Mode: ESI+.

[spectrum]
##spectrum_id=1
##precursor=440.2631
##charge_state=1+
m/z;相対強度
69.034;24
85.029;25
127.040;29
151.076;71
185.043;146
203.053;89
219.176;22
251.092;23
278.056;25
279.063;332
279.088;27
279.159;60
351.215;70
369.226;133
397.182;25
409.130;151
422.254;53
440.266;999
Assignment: Best ion formula, uncertain: C21H39NNaO7+. This ion alone may not settle the call. It comes off at 11.2 min.

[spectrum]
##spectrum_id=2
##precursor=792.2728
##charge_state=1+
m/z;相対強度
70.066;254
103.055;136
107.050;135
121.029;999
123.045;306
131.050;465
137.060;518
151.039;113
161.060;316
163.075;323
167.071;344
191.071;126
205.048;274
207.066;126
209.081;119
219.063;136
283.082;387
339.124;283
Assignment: Ion formula C37H46NO18+; adduct and structure open. This scan alone may not settle the call. It comes off at 11.7 min.
Peaks:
  103.055 C8H7+
  107.050 C7H7O+
  121.029 C7H5O2+
  123.045 C7H7O2+
  131.050 C9H7O+
  137.060 C8H9O2+
  151.039 C8H7O3+
  161.060 C10H9O2+
  163.075 C10H11O2+
  167.071 C9H11O3+
  191.071 C11H11O3+
  207.066 C11H11O4+

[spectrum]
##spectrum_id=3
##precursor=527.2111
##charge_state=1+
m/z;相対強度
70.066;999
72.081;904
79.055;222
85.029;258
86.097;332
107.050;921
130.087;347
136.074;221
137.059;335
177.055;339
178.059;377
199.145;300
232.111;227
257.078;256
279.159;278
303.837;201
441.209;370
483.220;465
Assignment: Small ions: 130.087 C6H12NO2+, 107.050 C7H7O+, 86.097 C5H12N+, 85.029 C4H5O2+, 79.055 C6H7+, 72.081 C4H10N+, 70.066 C4H8N+. It comes off at 11.3 min.

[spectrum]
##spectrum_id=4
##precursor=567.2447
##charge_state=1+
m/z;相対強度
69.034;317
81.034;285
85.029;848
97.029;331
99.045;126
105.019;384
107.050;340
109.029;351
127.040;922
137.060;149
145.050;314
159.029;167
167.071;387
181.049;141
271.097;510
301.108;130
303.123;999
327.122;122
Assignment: Ion C28H39O12+, likely [M+H]+ of C28H38O12; structure open. It comes off at 12.1 min.
Peaks:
  69.034 C4H5O+
  81.034 C5H5O+
  85.029 C4H5O2+
  97.029 C5H5O2+
  99.045 C5H7O2+
  105.019 C3H5O4+
  107.050 C7H7O+
  109.029 C6H5O2+
  127.040 C6H7O3+
  137.060 C8H9O2+
  145.050 C6H9O4+
  159.029 C6H7O5+
  167.071 C9H11O3+

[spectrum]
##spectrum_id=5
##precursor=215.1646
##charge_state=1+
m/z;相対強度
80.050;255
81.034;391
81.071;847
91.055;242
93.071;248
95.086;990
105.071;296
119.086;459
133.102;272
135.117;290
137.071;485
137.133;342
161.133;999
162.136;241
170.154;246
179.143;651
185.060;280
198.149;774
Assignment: Precursor loses 2 H2O to 179.143, 3 H2O to 161.133. Small ions: 137.133 C10H17+, 95.086 C7H11+, 81.071 C6H9+. It comes off at 11.3 min.

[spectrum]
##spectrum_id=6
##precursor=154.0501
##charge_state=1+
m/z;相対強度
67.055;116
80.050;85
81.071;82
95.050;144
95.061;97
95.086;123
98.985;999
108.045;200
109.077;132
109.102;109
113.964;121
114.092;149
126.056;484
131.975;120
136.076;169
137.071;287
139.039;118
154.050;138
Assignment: Ion C7H8NO3+, likely [M+H]+ of C7H7NO3; structure open. Some main peaks are unassigned, so the spectrum may be mixed. It comes off at 11.5 min.

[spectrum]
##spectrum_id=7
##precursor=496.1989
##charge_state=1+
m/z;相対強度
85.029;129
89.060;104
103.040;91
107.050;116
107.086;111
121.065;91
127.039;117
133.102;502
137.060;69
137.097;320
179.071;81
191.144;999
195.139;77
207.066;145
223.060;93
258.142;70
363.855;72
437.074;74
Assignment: Small ions: 137.097 C9H13O+, 137.060 C8H9O2+, 133.102 C10H13+, 127.039 C6H7O3+, 121.065 C8H9O+, 107.086 C8H11+, 107.050 C7H7O+, 103.040 C4H7O3+, 89.060 C4H9O2+, 85.029 C4H5O2+. It comes off at 12.3 min.

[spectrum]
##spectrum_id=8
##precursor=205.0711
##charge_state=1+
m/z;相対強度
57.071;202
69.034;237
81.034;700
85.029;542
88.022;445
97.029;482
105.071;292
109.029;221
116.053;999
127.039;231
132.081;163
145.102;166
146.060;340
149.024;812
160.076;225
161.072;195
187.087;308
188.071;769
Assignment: Ion formula C8H13O6+; adduct and structure open. It comes off at 11.3 min.

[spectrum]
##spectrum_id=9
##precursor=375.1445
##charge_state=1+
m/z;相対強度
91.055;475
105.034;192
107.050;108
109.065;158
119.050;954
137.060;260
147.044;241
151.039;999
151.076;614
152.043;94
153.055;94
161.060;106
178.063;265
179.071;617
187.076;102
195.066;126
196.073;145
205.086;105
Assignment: Ion C20H23O7+, likely [M+H]+ of C20H22O7; structure open. It comes off at 11.4 min.
Peaks:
  91.055 C7H7+
  105.034 C7H5O+
  107.050 C7H7O+
  109.065 C7H9O+
  119.050 C8H7O+
  137.060 C8H9O2+
  147.044 C9H7O2+
  151.039 C8H7O3+
  151.076 C9H11O2+
  153.055 C8H9O3+
  161.060 C10H9O2+
  178.063 C10H10O3+•
  179.071 C10H11O3+
  187.076 C12H11O2+
  195.066 C10H11O4+
  196.073 C10H12O4+•
  205.086 C12H13O3+

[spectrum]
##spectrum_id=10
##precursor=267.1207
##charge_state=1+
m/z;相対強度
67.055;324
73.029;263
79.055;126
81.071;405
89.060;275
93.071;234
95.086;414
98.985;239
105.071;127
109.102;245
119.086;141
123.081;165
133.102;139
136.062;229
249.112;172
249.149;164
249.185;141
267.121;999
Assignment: Best ion formula, uncertain: C12H20NaO5+. This ion alone may not settle the call. It comes off at 11.4 min.
Peaks:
  67.055 C5H7+
  73.029 C3H5O2+
  79.055 C6H7+
  81.071 C6H9+
  89.060 C4H9O2+
  93.071 C7H9+
  95.086 C7H11+
  105.071 C8H9+
  109.102 C8H13+
  119.086 C9H11+
  123.081 C8H11O+
  133.102 C10H13+
  267.121 precursor

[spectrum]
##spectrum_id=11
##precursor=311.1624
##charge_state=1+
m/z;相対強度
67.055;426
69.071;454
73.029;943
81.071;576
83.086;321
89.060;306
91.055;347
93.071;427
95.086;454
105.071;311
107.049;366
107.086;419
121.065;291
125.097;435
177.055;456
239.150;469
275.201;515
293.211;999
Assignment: Small ions: 125.097 C8H13O+, 121.065 C8H9O+, 107.086 C8H11+, 107.049 C7H7O+, 105.071 C8H9+, 95.086 C7H11+, 93.071 C7H9+, 91.055 C7H7+, 89.060 C4H9O2+, 83.086 C6H11+, 81.071 C6H9+, 73.029 C3H5O2+, 69.071 C5H9+, 67.055 C5H7+. It comes off at 11.9 min.

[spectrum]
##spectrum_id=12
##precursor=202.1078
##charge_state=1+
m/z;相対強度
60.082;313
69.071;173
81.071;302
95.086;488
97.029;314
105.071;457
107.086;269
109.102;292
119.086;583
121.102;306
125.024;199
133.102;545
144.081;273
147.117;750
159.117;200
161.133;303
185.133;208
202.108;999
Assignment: Best ion formula, uncertain: C9H16NO4+. This spectrum alone may not be enough to confirm it. It comes off at 11.7 min.

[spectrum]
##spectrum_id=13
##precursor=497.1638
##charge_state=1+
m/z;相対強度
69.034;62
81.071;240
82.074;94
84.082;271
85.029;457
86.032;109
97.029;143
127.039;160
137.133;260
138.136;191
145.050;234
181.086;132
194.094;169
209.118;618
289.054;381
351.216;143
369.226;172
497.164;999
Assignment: Small ions: 127.039 C6H7O3+, 97.029 C5H5O2+, 85.029 C4H5O2+, 84.082 C5H10N+, 81.071 C6H9+, 69.034 C4H5O+. It comes off at 11.7 min.

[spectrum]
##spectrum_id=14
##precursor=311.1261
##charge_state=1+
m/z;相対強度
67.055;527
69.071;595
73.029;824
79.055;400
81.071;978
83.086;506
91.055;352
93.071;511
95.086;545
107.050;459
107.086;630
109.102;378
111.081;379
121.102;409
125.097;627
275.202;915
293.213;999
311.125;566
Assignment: Small ions: 125.097 C8H13O+, 121.102 C9H13+, 111.081 C7H11O+, 109.102 C8H13+, 107.086 C8H11+, 107.050 C7H7O+, 95.086 C7H11+, 93.071 C7H9+, 91.055 C7H7+, 83.086 C6H11+, 81.071 C6H9+, 79.055 C6H7+, 73.029 C3H5O2+, 69.071 C5H9+, 67.055 C5H7+. It comes off at 11.3 min.

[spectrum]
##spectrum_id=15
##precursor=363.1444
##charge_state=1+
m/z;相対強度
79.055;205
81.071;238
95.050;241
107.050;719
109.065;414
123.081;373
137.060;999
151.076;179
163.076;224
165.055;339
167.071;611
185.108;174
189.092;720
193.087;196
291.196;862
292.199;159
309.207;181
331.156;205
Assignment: Small ions: 123.081 C8H11O+, 109.065 C7H9O+, 107.050 C7H7O+, 95.050 C6H7O+, 81.071 C6H9+, 79.055 C6H7+. It comes off at 11.4 min.

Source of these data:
Organism or sample type: Cyrtopodium glutiniferum
Mass spectrometer: Q Exactive Plus
Preparation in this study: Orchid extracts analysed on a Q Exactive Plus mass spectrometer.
Study: Cyrtopodium glutiniferum Atlantic Forest
